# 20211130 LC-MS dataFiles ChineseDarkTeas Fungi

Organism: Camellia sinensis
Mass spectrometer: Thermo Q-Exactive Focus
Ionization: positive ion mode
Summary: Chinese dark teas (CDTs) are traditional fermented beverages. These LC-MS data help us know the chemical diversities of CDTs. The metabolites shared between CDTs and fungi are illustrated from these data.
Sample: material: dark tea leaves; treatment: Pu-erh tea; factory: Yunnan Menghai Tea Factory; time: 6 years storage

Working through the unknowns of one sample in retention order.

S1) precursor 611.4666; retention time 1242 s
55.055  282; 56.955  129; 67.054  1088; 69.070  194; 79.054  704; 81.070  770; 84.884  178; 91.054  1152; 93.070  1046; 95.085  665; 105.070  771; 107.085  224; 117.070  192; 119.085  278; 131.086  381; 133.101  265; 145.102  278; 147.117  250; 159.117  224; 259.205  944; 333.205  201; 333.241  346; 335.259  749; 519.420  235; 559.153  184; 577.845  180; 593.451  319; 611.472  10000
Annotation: Candidate ion formulas, none certain: C39H63O5+ (score 0.78, explains 88%). If C39H63O5+: main product ions: 519.420 C36H55O2+, 335.259 C21H35O3+, 259.205 C18H27O+, 159.117 C12H15+, 147.117 C11H15+, 145.102 C11H13+, 133.101 C10H13+, 131.086 C10H11+, 119.085 C9H11+, 117.070 C9H9+, 107.085 C8H11+, 105.070 C8H9+, 95.085 C7H11+, 93.070 C7H9+, 91.054 C7H7+, 81.070 C6H9+, 79.054 C6H7+, 69.070 C5H9+, 67.054 C5H7+, 55.055 C4H7+. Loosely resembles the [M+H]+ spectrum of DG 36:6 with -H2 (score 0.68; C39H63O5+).

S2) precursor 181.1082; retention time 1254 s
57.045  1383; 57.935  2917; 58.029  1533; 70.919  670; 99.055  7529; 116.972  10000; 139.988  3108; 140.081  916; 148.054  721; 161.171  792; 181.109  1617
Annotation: Ion formula probably C8H13N4O+. Another ion of the same compound would help confirm this. Some main peaks are unassigned, so the spectrum may be mixed.

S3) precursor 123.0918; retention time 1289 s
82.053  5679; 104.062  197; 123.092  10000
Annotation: Ion C7H11N2+, likely [M+H]+ of C7H10N2; structure open. Estimated probability 0.89.

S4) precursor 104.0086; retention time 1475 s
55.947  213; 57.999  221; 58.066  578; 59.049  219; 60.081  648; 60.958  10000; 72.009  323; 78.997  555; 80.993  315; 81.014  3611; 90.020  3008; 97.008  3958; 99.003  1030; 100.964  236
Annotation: Unknown.
